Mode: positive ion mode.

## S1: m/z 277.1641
55.0525 = 17 "C4H7+" | 71.0496 = 28 "C4H7O+" | 83.0840 = 47 "C6H11+ loss of C7H14O6" | 95.0861 = 29 "C7H11+ loss of C6H14O6" | 97.1003 = 39 "C7H13+ loss of C6H12O6" | 125.0968 = 21 "C8H13O+ loss of C5H12O5" | 139.1069 = 37 | 184.1650 = 23 | 215.1289 = 100 "C11H19O4+ loss of C2H6O2" | 216.2110 = 13
-> Likely formula C13H24O6 ([M+H]+, ion C13H25O6+). This scan alone may not settle the call. Retention time: 920 s.
Possible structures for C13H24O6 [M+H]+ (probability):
  bis(2-hydroxyethyl) nonanedioate, O=C(CCCCCCCC(=O)OCCO)OCCO (39%)
  9-[2-(2-hydroxyethoxy)ethoxy]-9-oxononanoic acid, O=C(O)CCCCCCCC(=O)OCCOCCO (8%)
  not listed (53%)

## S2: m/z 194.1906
55.0554 = 20 "C4H7+ loss of C9H17N" | 67.0554 = 5 "C5H7+ loss of C8H17N" | 81.0687 = 12 "C6H9+ loss of C7H15N" | 95.0876 = 6 | 109.0993 = 6 "C8H13+ loss of C5H11N" | 128.0352 = 9 | 137.1317 = 2 "C10H17+ loss of C3H7N" | 138.1278 = 15 "C9H16N+ loss of C4H8" | 152.1406 = 7 | 194.1907 = 100 "precursor"
-> Likely formula C13H23N ([M+H]+, ion C13H24N+). Retention time: 975 s.
Possible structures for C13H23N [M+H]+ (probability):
  Precoccinelline, CC1CC2CCCC3CCCC(C1)N32 (34%)
  CC1CCC23CCCCC2CCN3C1 (10%)
  8-ethyl-5-prop-2-enyl-1,2,3,5,6,7,8,8a-octahydroindolizine, C=CCC1CCC(CC)C2CCCN12 (6%)
  CNC(C)C12CCCC1C1CCC2C1 (in silico) (3%)
  not listed (47%)

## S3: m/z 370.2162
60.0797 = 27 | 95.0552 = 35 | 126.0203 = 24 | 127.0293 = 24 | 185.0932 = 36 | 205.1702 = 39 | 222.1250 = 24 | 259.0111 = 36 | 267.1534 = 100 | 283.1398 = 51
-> Small ions: 60.0797 C3H10N+. Formula candidates: C18H32N3O3S+ (81% of fragment height). Retention time: 969 s.

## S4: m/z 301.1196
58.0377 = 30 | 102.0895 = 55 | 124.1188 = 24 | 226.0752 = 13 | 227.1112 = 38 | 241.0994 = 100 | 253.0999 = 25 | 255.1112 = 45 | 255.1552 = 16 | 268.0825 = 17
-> Tentative composition C16H17N2O4+. This scan alone may not settle the call. Retention time: 778 s.

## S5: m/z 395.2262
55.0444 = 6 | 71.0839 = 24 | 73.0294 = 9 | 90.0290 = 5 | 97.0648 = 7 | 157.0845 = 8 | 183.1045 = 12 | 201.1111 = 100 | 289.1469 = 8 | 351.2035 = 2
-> Small ions: 73.0294 C3H5O2+, 71.0839 C5H11+. Retention time: 937 s.

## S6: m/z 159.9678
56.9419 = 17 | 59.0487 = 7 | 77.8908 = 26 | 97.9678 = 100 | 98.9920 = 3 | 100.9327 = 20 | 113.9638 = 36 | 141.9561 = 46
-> Reads as inorganic or metal-containing ion. Retention time: 36 s.

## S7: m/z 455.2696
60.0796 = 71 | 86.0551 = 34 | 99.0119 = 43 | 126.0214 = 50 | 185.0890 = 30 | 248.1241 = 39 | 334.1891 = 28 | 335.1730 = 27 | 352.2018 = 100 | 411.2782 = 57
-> Neutral losses: CO2 to 411.2782. Small ions: 60.0796 C3H10N+. Retention time: 835 s.

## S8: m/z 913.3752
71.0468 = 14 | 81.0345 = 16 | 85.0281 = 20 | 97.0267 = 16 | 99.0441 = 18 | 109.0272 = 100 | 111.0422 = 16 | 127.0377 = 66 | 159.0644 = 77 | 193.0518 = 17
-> Unassigned. Retention time: 796 s.

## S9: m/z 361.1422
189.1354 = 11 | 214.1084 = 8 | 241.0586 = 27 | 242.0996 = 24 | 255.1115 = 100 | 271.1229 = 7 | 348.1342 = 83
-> Formula candidates: C18H21N2O6+ (93% of fragment height); C15H25N2O6S+ (100% of fragment height). Retention time: 891 s.

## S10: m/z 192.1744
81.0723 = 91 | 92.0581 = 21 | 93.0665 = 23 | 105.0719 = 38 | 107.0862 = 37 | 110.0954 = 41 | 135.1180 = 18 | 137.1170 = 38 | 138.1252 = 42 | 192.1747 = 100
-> Tentative composition C13H22N+. This scan alone may not settle the call. Some main peaks are unassigned, so the spectrum may be mixed. Retention time: 963 s.

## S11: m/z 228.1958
96.0859 = 26 | 98.0928 = 21 | 119.0854 = 11 "C9H11+ loss of C4H15NO2" | 123.0760 = 10 | 127.0313 = 25 | 192.1683 = 15 | 200.1031 = 20 | 210.1851 = 100 "C13H24NO+ loss of H2O" | 211.0976 = 9 | 228.1968 = 54 "precursor"
-> Tentative composition C13H26NO2+. Retention time: 1013 s.

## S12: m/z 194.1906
55.0544 = 3 "C4H7+ loss of C9H17N" | 69.0678 = 4 "C5H9+ loss of C8H15N" | 77.0378 = 5 "C6H5+ loss of C7H19N" | 81.0698 = 15 "C6H9+ loss of C7H15N" | 95.0842 = 2 "C7H11+ loss of C6H13N" | 98.0964 = 11 "C6H12N+ loss of C7H12" | 107.0921 = 6 | 138.1269 = 2 "C9H16N+ loss of C4H8" | 177.1581 = 2 | 194.1909 = 100 "precursor"
-> Likely formula C13H23N ([M+H]+, ion C13H24N+). Retention time: 1010 s.
Possible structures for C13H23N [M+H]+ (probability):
  2-(cyclohexen-1-yl)cycloheptan-1-amine, NC1CCCCCC1C1=CCCCC1 (16%)
  Precoccinelline, CC1CC2CCCC3CCCC(C1)N32 (7%)
  C=CCCCC1CC=CC(CCC)N1 (in silico) (4%)
  3-(2-methylprop-1-enyl)-3-azabicyclo[3.3.2]decane, CC(C)=CN1CC2CCCC(CC2)C1 (4%)
  not listed (69%)

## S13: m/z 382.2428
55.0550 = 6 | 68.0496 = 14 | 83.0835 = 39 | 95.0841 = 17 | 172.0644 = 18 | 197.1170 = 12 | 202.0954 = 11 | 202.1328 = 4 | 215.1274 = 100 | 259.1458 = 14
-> Small ions: 83.0835 C6H11+, 55.0550 C4H7+. Retention time: 1007 s.

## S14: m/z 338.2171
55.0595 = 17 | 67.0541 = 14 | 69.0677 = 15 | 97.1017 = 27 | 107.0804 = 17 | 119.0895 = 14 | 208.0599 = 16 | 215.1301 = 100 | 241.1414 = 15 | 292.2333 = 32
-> Tentative composition C15H32NO7+. This ion alone may not settle the call. Some main peaks are unassigned, so the spectrum may be mixed. Retention time: 970 s.

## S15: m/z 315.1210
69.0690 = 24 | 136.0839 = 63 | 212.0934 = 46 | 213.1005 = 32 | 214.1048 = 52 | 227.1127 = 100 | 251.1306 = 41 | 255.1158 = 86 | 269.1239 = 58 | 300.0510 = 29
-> Small ions: 69.0690 C5H9+. Retention time: 966 s.

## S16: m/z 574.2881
81.0693 = 27 "C6H9+" | 84.0803 = 27 "C5H10N+" | 99.0429 = 16 "C5H7O2+" | 115.0347 = 28 | 123.1171 = 40 "C9H15+" | 159.0656 = 100 "C7H11O4+" | 216.1219 = 75 "C10H18NO4+" | 218.1264 = 10 | 360.1635 = 50 "C16H26NO8+" | 386.1845 = 21 "C18H28NO8+ loss of C9H16O4"
-> Tentative composition C27H44NO12+. Retention time: 1015 s.

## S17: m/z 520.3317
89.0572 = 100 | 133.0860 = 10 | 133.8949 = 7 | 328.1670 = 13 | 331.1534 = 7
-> Tentative composition C22H50NO12+. This ion alone may not settle the call. Some main peaks are unassigned, so the spectrum may be mixed. Retention time: 713 s.

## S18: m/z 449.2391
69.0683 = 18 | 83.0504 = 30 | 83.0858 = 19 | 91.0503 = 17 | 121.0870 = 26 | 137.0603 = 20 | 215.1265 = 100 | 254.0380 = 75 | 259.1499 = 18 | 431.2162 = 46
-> Small ions: 83.0858 C6H11+, 69.0683 C5H9+. Retention time: 1021 s.

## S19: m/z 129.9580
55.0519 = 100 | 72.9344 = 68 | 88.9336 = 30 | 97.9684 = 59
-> Reads as inorganic or metal-containing ion. Retention time: 189 s.

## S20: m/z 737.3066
81.0314 = 18 "C5H5O+" | 97.0260 = 28 | 99.0435 = 27 "C5H7O2+" | 113.0564 = 42 | 129.0499 = 18 | 133.0821 = 38 | 145.0547 = 26 | 159.0630 = 26 "C7H11O4+" | 177.0700 = 100 "C14H9+" | 485.1507 = 28 "C18H29O15+"
-> Tentatively COC1C(CO)OC(OCC2OC(OC3C(CO)OC(C)C(O)C3O)C(O)C(O)C2OC2OC(CO)C(OC)C(O)C2OCCO)C(O)C1O or a related isomer (C29H52O21, [M+H]+). Retention time: 800 s.
Possible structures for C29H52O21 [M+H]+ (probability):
  COC1C(CO)OC(OCC2OC(OC3C(CO)OC(C)C(O)C3O)C(O)C(O)C2OC2OC(CO)C(OC)C(O)C2OCCO)C(O)C1O (66%)
  not listed (34%)

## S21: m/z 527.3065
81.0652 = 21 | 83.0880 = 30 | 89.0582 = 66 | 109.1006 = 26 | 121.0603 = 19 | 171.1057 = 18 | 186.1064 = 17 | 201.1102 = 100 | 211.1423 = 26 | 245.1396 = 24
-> Small ions: 89.0582 C4H9O2+. Commonly read as 89.0582 (polyethylene glycol unit), though other structures fit. Retention time: 1015 s.

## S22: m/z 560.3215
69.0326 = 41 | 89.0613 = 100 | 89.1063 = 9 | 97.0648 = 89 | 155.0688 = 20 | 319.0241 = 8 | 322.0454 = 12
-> Small ions: 89.1063 C4H13N2+, 89.0613 C4H9O2+. Commonly read as 89.0613 (polyethylene glycol unit), though other structures fit. Retention time: 707 s.

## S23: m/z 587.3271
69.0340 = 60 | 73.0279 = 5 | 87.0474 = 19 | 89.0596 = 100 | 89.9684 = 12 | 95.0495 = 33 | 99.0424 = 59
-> Small ions: 89.0596 C4H9O2+, 73.0279 C3H5O2+. Commonly read as 89.0596 (polyethylene glycol unit), though other structures fit. Retention time: 748 s.

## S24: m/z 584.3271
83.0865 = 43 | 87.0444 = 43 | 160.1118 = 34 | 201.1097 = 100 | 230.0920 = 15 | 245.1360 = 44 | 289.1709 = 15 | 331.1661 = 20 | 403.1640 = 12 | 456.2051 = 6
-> Small ions: 87.0444 C4H7O2+, 83.0865 C6H11+. Retention time: 1010 s.

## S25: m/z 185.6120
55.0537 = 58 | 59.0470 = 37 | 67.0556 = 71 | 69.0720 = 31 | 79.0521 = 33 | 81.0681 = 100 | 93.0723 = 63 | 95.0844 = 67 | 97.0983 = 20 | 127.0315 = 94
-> Unassigned. Retention time: 957 s.

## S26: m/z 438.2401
72.0812 = 63 "C4H10N+" | 146.1586 = 18 | 147.0424 = 64 | 176.0990 = 11 | 204.1022 = 100 "C12H14NO2+ from *CCCNC(=O)C=Cc1ccc(O)cc1" | 204.7755 = 10 | 205.2585 = 5 | 206.2374 = 6 | 275.1819 = 5 | 292.1926 = 33
-> Likely Dicoumaroyl Spermidine, O=C(C=Cc1ccc(O)cc1)NCCCCNCCCNC(=O)C=Cc1ccc(O)cc1 (C25H31N3O4, [M+H]+). Retention time: 761 s.
Possible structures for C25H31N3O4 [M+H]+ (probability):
  Dicoumaroyl Spermidine, O=C(C=Cc1ccc(O)cc1)NCCCCNCCCNC(=O)C=Cc1ccc(O)cc1 (77%)
  not listed (23%)

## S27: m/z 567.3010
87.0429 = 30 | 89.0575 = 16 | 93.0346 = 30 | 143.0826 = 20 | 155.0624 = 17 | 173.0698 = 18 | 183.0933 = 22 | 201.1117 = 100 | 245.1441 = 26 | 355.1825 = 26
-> Small ions: 87.0429 C4H7O2+. Retention time: 1003 s.

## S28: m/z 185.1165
55.0545 = 38 "C4H7+ loss of C6H10O3" | 60.0804 = 31 | 67.0545 = 100 "C5H7+ loss of C5H10O3" | 69.0681 = 72 "C5H9+ loss of C5H8O3" | 81.0710 = 53 "C6H9+ loss of C4H8O3" | 86.0024 = 32 | 93.0683 = 38 "C7H9+ loss of C3H8O3" | 95.0818 = 23 | 127.0335 = 27 | 128.0338 = 38
-> Likely formula C10H16O3 ([M+H]+, ion C10H17O3+). Retention time: 961 s.

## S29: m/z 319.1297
55.0162 = 27 "C3H3O+" | 199.0904 = 16 | 212.0938 = 9 | 213.7566 = 11 | 226.0698 = 38 "C10H12NO5+ loss of C6H7N" | 241.0985 = 100 "C14H13N2O2+ loss of C2H6O3" | 256.0904 = 79 | 268.0812 = 16 | 283.1120 = 40 | 302.0916 = 14
-> Tentative composition C16H19N2O5+. This ion alone may not settle the call. Retention time: 776 s.

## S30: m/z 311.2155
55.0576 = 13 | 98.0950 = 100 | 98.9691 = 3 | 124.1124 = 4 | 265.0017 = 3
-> Small ions: 98.0950 C6H12N+. Formula candidates: C17H31N2OS+ (63% of fragment height). Retention time: 877 s.

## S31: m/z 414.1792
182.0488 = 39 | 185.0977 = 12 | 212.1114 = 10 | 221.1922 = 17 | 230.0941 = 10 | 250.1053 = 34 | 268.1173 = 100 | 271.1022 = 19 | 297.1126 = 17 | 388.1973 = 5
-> Neutral losses: C6H10O4 to 268.1173. Formula candidates: C16H34NO7P2+ (89% of fragment height). Retention time: 939 s.

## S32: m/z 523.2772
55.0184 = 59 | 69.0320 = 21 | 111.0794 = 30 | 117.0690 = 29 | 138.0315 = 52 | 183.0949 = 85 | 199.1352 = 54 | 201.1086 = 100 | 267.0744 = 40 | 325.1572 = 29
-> Small ions: 55.0184 C3H3O+. Retention time: 978 s.

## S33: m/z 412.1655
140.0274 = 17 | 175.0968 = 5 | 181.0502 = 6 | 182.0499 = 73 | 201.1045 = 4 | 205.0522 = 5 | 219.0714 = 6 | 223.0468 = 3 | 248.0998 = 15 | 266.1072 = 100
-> Neutral losses: C6H10O4 to 266.1072. Retention time: 921 s.

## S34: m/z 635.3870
87.0369 = 12 | 89.0596 = 100 "C4H9O2+ from *CCOCCO" | 91.1238 = 3 | 186.0794 = 38 | 186.1278 = 8
-> Likely HO-PEG14-OH, OCCOCCOCCOCCOCCOCCOCCOCCOCCOCCOCCOCCOCCOCCO (C28H58O15, [M+H]+). This scan alone may not settle the call. Retention time: 812 s.
Possible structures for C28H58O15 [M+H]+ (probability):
  HO-PEG14-OH, OCCOCCOCCOCCOCCOCCOCCOCCOCCOCCOCCOCCOCCOCCO (79%)
  not listed (21%)

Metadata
Species: Streptomyces sp.
Instrument: 6530A Q-TOF LC/MS
Sample: latitude and longitude as deposited: 18.06 N, 89.48 W; strain: KL111A
Title: Mexican Actinobacterial Isolates
Tags: Streptomyces, Nocardia, Natural products
